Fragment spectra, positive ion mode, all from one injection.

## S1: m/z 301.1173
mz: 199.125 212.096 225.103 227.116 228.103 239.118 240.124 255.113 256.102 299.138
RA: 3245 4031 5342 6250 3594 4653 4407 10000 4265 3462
ion: - - [C14H13N2O+] [C14H15N2O+] [C14H14NO2+] [C15H15N2O+] - [C15H15N2O2+] - -
Annotation?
C16H17N2O4+; most likely C16H16N2O4 as [M+H]+. No structure assigned. (p = 0.73). RT = 3.5 min

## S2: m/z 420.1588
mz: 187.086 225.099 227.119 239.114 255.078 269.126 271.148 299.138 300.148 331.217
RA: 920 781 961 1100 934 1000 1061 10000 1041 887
ion: [C11H11N2O+] - - - - [C16H17N2O2+] - [C17H19N2O3+] - -
Identity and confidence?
C20H26N3O5S+; most likely C20H25N3O5S as [M+H]+. No structure assigned. A better scan would help confirm this. (p = 0.71). RT = 3.6 min

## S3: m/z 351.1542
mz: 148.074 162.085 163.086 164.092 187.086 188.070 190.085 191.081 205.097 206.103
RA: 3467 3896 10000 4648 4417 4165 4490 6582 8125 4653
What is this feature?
Mass differences fit C6H10O4 to 205.097, C8H13NO5 to 148.074. RT = 3.6 min

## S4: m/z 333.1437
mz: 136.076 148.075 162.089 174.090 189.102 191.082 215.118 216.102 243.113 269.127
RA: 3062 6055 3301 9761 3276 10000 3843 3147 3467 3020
ion: [C8H10NO+] [C9H10NO+] - [C11H12NO+] [C11H13N2O+] [C10H11N2O2+] [C13H15N2O+] [C13H14NO2+] [C14H15N2O2+] [C16H17N2O2+]
Which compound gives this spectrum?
Best ion formula, uncertain: C17H21N2O5+. (p = 0.52). RT = 3.7 min

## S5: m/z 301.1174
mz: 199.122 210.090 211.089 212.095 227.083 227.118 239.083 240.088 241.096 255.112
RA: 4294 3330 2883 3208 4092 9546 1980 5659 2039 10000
ion: [C13H15N2+] [C14H12NO+] - - [C13H11N2O2+] [C14H15N2O+] [C14H11N2O2+] - [C14H13N2O2+] [C15H15N2O2+]
Which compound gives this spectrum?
C16H17N2O4+; most likely C16H16N2O4 as [M+H]+. No structure assigned. (p = 0.83). RT = 3.8 min

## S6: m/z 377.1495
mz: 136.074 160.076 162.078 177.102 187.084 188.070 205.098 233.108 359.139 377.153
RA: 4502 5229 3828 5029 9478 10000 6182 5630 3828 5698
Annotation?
Formula candidates: C22H21N2O4+ (92% of fragment height); C14H25N4O6S+ (100% of fragment height). If right, neutral C22H20N2O4, [M+H]+. If C22H21N2O4+: fragment formulas: 359.139 C22H19N2O3+, 233.108 C16H13N2+, 205.098 C11H13N2O2+, 188.070 C11H10NO2+, 187.084 C11H11N2O+, 177.102 C10H13N2O+, 160.076 C10H10NO+, 136.074 C8H10NO+. Mass differences fit H2O to 359.139. RT = 3.9 min

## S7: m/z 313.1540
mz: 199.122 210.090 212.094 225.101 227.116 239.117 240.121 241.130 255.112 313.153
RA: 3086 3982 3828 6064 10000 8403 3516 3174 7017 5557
ion: [C13H15N2+] [C14H12NO+] - [C14H13N2O+] [C14H15N2O+] [C15H15N2O+] - [C15H17N2O+] [C15H15N2O2+] [C18H21N2O3+ precursor]
What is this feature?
C18H21N2O3+; most likely C18H20N2O3 as [M+H]+. No structure assigned. (p = 0.74). RT = 3.9 min

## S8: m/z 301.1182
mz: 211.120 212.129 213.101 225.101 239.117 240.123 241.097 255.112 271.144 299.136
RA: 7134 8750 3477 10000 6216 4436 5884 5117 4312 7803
ion: - - [C13H13N2O+] [C14H13N2O+] [C15H15N2O+] - [C14H13N2O2+] [C15H15N2O2+] - -
Which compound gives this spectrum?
Best ion formula, uncertain: C16H17N2O4+. (p = 0.84). RT = 3.9 min

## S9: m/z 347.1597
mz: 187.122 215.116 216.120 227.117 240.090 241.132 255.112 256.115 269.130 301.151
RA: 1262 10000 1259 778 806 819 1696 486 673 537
ion: [C12H15N2+] [C13H15N2O+] - [C14H15N2O+] - [C15H17N2O+] [C15H15N2O2+] - [C16H17N2O2+] [C17H21N2O3+]
Annotation?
C18H23N2O5+; most likely C18H22N2O5 as [M+H]+. No structure assigned. (p = 0.87). RT = 3.9 min

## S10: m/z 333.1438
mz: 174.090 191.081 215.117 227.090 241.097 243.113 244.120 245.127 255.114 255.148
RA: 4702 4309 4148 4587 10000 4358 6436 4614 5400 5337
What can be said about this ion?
Reads as calcium adduct ion (CaC13H27NO6+). (p = 0.63). RT = 4.0 min

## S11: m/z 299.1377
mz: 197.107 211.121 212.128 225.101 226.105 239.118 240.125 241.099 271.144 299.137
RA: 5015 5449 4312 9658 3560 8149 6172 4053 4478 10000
ion: [C13H13N2+] [C14H15N2+] - [C14H13N2O+] - [C15H15N2O+] - [C14H13N2O2+] [C16H19N2O2+] [C17H19N2O3+ precursor]
Annotation?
C17H19N2O3+; most likely C17H18N2O3 as [M+H]+. No structure assigned. (p = 0.75). RT = 4.0 min

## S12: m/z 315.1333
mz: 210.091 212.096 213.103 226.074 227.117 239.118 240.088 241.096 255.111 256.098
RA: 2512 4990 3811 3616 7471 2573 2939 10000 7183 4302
ion: [C14H12NO+] - [C13H13N2O+] - [C14H15N2O+] [C15H15N2O+] - [C14H13N2O2+] [C15H15N2O2+] [C15H14NO3+]
Identity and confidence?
C17H19N2O4+; most likely C17H18N2O4 as [M+H]+. No structure assigned. (p = 0.88). RT = 4.0 min

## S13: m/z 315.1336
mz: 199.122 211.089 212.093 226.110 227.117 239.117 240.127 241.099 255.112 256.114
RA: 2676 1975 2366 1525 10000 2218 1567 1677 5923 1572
ion: [C13H15N2+] - - - [C14H15N2O+] [C15H15N2O+] - [C14H13N2O2+] [C15H15N2O2+] -
Identity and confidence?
C17H19N2O4+; most likely C17H18N2O4 as [M+H]+. No structure assigned. (p = 0.88). RT = 4.0 min

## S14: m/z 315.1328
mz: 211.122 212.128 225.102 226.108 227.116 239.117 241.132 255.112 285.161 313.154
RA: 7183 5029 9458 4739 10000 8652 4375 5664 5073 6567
ion: [C14H15N2+] - [C14H13N2O+] [C11H16NO4+] [C14H15N2O+] [C15H15N2O+] [C15H17N2O+] [C15H15N2O2+] - -
What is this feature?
C17H19N2O4+; most likely C17H18N2O4 as [M+H]+. No structure assigned. (p = 0.80). RT = 4.1 min

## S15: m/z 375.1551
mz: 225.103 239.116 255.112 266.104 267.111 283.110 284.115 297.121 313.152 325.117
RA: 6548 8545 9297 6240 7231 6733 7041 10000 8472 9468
ion: [C14H13N2O+] [C15H15N2O+] [C15H15N2O2+] - [C16H15N2O2+] [C16H15N2O3+] - [C17H17N2O3+] [C18H21N2O3+] [C18H17N2O4+]
What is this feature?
C19H23N2O6+; most likely C19H22N2O6 as [M+H]+. No structure assigned. (p = 0.72). RT = 4.1 min

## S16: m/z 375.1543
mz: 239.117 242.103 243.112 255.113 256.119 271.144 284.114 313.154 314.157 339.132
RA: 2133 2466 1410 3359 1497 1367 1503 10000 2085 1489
ion: [C15H15N2O+] [C11H16NO5+] [C14H15N2O2+] [C15H15N2O2+] - [C16H19N2O2+] - [C18H21N2O3+] - [C19H19N2O4+]
What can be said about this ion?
Best ion formula, uncertain: C19H23N2O6+. (p = 0.69). RT = 4.1 min

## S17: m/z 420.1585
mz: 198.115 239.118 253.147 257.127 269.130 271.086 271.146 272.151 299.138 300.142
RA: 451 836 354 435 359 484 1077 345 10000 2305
ion: - [C15H15N2O+] - [C15H17N2O2+] - - - - - -
Which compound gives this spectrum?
C20H26N3O5S+; most likely C20H25N3O5S as [M+H]+. No structure assigned. (p = 0.73). RT = 4.1 min

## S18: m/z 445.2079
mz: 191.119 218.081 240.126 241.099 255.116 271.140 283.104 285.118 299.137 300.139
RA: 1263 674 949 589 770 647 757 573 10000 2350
ion: [C11H15N2O+] [C12H12NO3+] - - [C20H15+] - - [C11H17N4O5+] - -
Identity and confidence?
[M+H]+ of C22H28N4O6; best candidate, uncertain: NC(=O)CCC(NC(=O)CCCCCN1C(=O)C2Cc3ccccc3CN2C1=O)C(=O)O. (p = 0.54). RT = 4.1 min.
Ranked candidates for C22H28N4O6 [M+H]+: 54% NC(=O)CCC(NC(=O)CCCCCN1C(=O)C2Cc3ccccc3CN2C1=O)C(=O)O | 46% other

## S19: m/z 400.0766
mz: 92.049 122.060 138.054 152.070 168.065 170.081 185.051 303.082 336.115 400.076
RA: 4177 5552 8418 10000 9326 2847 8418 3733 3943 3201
ion: - - - - - - - - [C16H16F2N3O3+] [C16H16F2N3O5S+ precursor]
Which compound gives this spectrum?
Likely COc1ccnc(CS(=O)(=O)c2nc3ccc(OC(F)F)cc3[nH]2)c1OC (C16H15F2N3O5S, [M+H]+). Class: Benzimidazoles. (p = 0.80). RT = 4.1 min.
Ranked candidates for C16H15F2N3O5S [M+H]+: 80% COc1ccnc(CS(=O)(=O)c2nc3ccc(OC(F)F)cc3[nH]2)c1OC | 20% other

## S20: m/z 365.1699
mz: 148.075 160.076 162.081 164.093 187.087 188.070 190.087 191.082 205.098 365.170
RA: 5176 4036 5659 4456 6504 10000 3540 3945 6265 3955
ion: [C9H10NO+] [C10H10NO+] - - [C11H11N2O+] [C11H10NO2+] [C11H12NO2+] [C10H11N2O2+] [C11H13N2O2+] [C18H25N2O6+ precursor]
Best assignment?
Best ion formula, uncertain: C18H25N2O6+. Another ion of the same compound would help confirm this. (p = 0.64). RT = 4.2 min

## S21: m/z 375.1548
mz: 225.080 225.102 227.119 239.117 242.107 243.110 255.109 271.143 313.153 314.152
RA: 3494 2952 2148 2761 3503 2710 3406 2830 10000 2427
ion: - [C14H13N2O+] [C14H15N2O+] [C15H15N2O+] - [C14H15N2O2+] - [C16H19N2O2+] [C18H21N2O3+] -
What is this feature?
Best ion formula, uncertain: C19H23N2O6+. (p = 0.69). RT = 4.2 min

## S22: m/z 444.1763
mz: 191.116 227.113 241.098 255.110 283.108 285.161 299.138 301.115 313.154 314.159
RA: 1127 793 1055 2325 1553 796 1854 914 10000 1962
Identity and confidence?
Formula candidates: C22H26N3O7+ (96% of fragment height). Mass differences fit C8H13NO5 to 241.098. RT = 4.2 min

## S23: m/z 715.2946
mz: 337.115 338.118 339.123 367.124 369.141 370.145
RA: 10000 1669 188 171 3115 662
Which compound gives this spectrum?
Formula candidates: C37H47O14+ (100% of fragment height). RT = 4.3 min

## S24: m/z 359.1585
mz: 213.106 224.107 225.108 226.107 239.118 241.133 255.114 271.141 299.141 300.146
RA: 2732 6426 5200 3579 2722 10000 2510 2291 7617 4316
ion: - [C15H14NO+] - [C11H16NO4+] [C15H15N2O+] [C15H17N2O+] [C15H15N2O2+] [C16H19N2O2+] [C17H19N2O3+] -
Identity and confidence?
C19H23N2O5+; most likely C19H22N2O5 as [M+H]+. No structure assigned. A better scan would help confirm this. (p = 0.76). RT = 4.4 min

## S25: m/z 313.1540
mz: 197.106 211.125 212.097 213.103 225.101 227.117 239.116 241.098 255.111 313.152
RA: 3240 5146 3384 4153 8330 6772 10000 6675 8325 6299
ion: [C13H13N2+] [C14H15N2+] - [C13H13N2O+] [C14H13N2O+] [C14H15N2O+] [C15H15N2O+] [C14H13N2O2+] [C15H15N2O2+] [C18H21N2O3+ precursor]
Which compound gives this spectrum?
C18H21N2O3+; most likely C18H20N2O3 as [M+H]+. No structure assigned. (p = 0.73). RT = 4.5 min

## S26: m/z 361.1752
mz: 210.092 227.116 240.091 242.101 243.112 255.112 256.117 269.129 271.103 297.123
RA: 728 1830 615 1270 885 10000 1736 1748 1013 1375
ion: [C14H12NO+] [C14H15N2O+] - [C11H16NO5+] [C14H15N2O2+] [C15H15N2O2+] - [C16H17N2O2+] - [C17H17N2O3+]
Annotation?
C19H25N2O5+; most likely C19H24N2O5 as [M+H]+. No structure assigned. A better scan would help confirm this. (p = 0.82). RT = 4.6 min

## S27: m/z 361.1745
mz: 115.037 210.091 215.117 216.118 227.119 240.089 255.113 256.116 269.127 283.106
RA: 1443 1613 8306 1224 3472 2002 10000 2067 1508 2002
ion: [C5H7O3+] [C14H12NO+] [C13H15N2O+] - [C14H15N2O+] - [C15H15N2O2+] - [C16H17N2O2+] [C16H15N2O3+]
What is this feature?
C19H25N2O5+; most likely C19H24N2O5 as [M+H]+. No structure assigned. A better scan would help confirm this. (p = 0.86). RT = 4.6 min

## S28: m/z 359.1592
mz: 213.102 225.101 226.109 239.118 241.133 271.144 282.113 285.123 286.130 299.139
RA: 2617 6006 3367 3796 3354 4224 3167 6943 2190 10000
ion: [C13H13N2O+] [C14H13N2O+] [C11H16NO4+] [C15H15N2O+] [C15H17N2O+] [C16H19N2O2+] [C17H16NO3+] [C16H17N2O3+] - [C17H19N2O3+]
What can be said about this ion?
C19H23N2O5+; most likely C19H22N2O5 as [M+H]+. No structure assigned. (p = 0.88). RT = 4.7 min

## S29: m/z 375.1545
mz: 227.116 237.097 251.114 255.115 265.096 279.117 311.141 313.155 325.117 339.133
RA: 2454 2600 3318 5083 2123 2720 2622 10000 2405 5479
ion: [C14H15N2O+] - - - [C16H13N2O2+] - [C18H19N2O3+] [C18H21N2O3+] [C18H17N2O4+] [C19H19N2O4+]
Annotation?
Best ion formula, uncertain: C19H23N2O6+. (p = 0.56). RT = 4.7 min

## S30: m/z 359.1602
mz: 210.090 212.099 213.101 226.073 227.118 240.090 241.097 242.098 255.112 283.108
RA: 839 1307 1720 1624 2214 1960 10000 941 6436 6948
ion: [C14H12NO+] - [C13H13N2O+] - [C14H15N2O+] - [C14H13N2O2+] - [C15H15N2O2+] [C16H15N2O3+]
What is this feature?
Best ion formula, uncertain: C19H23N2O5+. (p = 0.56). RT = 4.7 min.
Ranked candidates for C19H22N2O5 [M+H]+: 34% C=CCOC(=O)C1C(c2cccc(OC)c2)c2c([nH][nH]c2=O)CC1(C)O | 66% other

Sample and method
Organism or sample type: Homo sapiens
Instrument: maXis
Sample: material: plasma
Data set: S aureus infection biomarkers
Accession: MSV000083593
